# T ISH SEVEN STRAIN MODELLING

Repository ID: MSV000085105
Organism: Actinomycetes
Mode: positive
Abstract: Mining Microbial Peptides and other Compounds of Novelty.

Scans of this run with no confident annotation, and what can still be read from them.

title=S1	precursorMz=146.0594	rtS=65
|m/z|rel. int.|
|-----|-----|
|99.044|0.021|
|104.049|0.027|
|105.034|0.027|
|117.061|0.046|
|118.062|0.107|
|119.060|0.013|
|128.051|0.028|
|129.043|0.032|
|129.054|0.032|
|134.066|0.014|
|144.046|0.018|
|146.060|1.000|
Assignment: The ion is C9H8NO+.

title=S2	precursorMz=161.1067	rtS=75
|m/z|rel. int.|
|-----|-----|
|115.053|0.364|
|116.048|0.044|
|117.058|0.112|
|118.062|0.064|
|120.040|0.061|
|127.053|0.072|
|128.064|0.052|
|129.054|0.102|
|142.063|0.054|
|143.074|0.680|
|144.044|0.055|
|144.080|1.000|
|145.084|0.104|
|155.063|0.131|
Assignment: [M+H]+ of C10H12N2, probably Tryptamine, NCCc1c[nH]c2ccccc12.
Peaks:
144.080 C10H10N+ (NH3 lost)
116.048 C8H6N+ (C2H7N lost)
115.053 C9H7+ (CH6N2 lost)
Structure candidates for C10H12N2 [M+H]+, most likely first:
Tryptamine, NCCc1c[nH]c2ccccc12 0.79
other 0.21

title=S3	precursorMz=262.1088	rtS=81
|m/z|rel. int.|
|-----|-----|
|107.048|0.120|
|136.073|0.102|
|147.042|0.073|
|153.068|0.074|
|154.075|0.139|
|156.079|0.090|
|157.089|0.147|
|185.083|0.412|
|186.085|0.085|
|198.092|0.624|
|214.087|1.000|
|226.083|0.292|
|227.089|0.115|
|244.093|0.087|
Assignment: Formula candidates: C14H16NO4+ 0.31. Precursor loses CH2O2 + H2O to 198.092.
